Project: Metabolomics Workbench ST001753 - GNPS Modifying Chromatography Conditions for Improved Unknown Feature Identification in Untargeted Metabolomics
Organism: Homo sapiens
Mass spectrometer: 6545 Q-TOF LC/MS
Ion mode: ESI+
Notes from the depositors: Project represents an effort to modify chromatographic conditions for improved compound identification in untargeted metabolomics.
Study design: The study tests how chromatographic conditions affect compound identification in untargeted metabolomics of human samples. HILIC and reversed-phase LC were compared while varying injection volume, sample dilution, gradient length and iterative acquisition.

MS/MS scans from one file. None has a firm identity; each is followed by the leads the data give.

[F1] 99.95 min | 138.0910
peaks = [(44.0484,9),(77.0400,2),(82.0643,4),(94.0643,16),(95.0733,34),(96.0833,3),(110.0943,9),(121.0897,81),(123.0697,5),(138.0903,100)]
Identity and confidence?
Ion formula C8H12NO+; adduct and structure open. This scan alone may not settle the call.

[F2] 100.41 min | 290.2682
peaks = [(45.0454,2),(55.0559,3),(56.0503,37,"C3H6N+"),(57.0698,34,"C4H9+"),(58.0638,30),(64.0087,3),(70.0622,7),(88.0756,16,"C4H10NO+"),(100.1118,33,"C6H14N+"),(113.9844,3),(118.0835,7),(122.0763,7),(142.9645,4),(162.1859,2),(202.1568,22),(206.1328,3),(242.2484,91,"C15H32NO+ loss of CH4O2"),(243.2091,2),(243.2797,6),(263.0530,3),(274.2173,6),(290.2661,100,"C16H36NO3+ (precursor)")]
Best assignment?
Tentatively N,N-bis(2-hydroxyethyl)dodecan-1-amine oxide, CCCCCCCCCCCC[N+]([O-])(CCO)CCO or a related isomer (C16H35NO3, [M+H]+). (p = 0.64).
Ranked candidates for C16H35NO3 [M+H]+: N,N-bis(2-hydroxyethyl)dodecan-1-amine oxide, CCCCCCCCCCCC[N+]([O-])(CCO)CCO 0.64; none of these 0.36

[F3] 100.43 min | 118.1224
peaks = [(44.0504,23,"C2H6N+ loss of C4H10O"),(45.0347,9),(58.0658,58,"C3H8N+ loss of C3H8O"),(59.0735,100),(72.0812,16,"C4H10N+ loss of C2H6O"),(74.0973,4,"C4H12N+ loss of C2H4O"),(100.1121,13,"C6H14N+ loss of H2O"),(118.1219,8,"C6H16NO+ (precursor)")]
What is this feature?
[M+H]+ of C6H15NO, probably N,N-Diethylethanolamine, CCN(CC)CCO. Likely class: Organonitrogen compounds. (p = 0.80).
Ranked candidates for C6H15NO [M+H]+: N,N-Diethylethanolamine, CCN(CC)CCO 0.80; none of these 0.20

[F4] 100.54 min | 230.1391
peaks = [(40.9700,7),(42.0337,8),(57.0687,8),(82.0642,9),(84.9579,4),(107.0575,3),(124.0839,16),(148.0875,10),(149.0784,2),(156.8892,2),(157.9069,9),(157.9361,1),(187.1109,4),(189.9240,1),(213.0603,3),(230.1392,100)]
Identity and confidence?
Ion formula probably C12H16N5+. The call may need more than this one scan.

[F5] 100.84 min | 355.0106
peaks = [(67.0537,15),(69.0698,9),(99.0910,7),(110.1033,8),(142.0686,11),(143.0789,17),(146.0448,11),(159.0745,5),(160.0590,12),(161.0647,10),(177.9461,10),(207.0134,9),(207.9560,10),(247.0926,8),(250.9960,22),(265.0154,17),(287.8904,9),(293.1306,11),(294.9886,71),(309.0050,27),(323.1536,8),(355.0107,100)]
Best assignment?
Precursor loses CH2O2 to 309.0050, C2H4O2 to 294.9886. By mass alone: 99.0910 C5H11N2+, 69.0698 C5H9+, 67.0537 C5H7+.

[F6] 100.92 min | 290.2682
peaks = [(56.0493,19,"C3H6N+"),(57.0702,24,"C4H9+"),(58.0655,6,"C3H8N+"),(74.0591,30,"C3H8NO+"),(118.1275,1),(122.0799,6,"C4H12NO3+"),(166.0930,2),(206.1387,8),(227.1260,7),(228.2324,10,"C14H30NO+ loss of C2H6O2"),(242.2469,36,"C15H32NO+ loss of CH4O2"),(263.2060,12),(272.2621,1),(290.2704,100,"C16H36NO3+ (precursor)")]
What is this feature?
Tentatively N,N-bis(2-hydroxyethyl)dodecan-1-amine oxide, CCCCCCCCCCCC[N+]([O-])(CCO)CCO or a related isomer (C16H35NO3, [M+H]+). Likely class: Organonitrogen compounds. (p = 0.61).
Ranked candidates for C16H35NO3 [M+H]+: N,N-bis(2-hydroxyethyl)dodecan-1-amine oxide, CCCCCCCCCCCC[N+]([O-])(CCO)CCO 0.61; none of these 0.39

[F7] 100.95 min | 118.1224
peaks = [(44.0499,24,"C2H6N+ loss of C4H10O"),(45.0341,18,"C2H5O+ loss of C4H11N"),(46.0655,3),(58.0655,71,"C3H8N+ loss of C3H8O"),(59.0733,100),(72.0807,10,"C4H10N+ loss of C2H6O"),(74.0978,6),(100.1122,11,"C6H14N+ loss of H2O"),(118.1206,5)]
What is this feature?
[M+H]+ of C6H15NO, probably N,N-Diethylethanolamine, CCN(CC)CCO. Likely class: Organonitrogen compounds. (p = 0.80).
Ranked candidates for C6H15NO [M+H]+: N,N-Diethylethanolamine, CCN(CC)CCO 0.80; none of these 0.20

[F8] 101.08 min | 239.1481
peaks = [(45.0341,100,"C2H5O+"),(84.9622,12),(89.0601,85,"C4H9O2+"),(89.0993,2),(123.1154,4),(133.0866,10,"C6H13O3+"),(139.0160,6),(151.1119,13),(202.9645,1),(221.0635,2)]
Identity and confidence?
Tentatively pentaethylene glycol, OCCOCCOCCOCCOCCO (C10H22O6, [M+H]+). Likely class: Organooxygen compounds. (p = 0.65).
Ranked candidates for C10H22O6 [M+H]+: pentaethylene glycol, OCCOCCOCCOCCOCCO 0.65; none of these 0.35
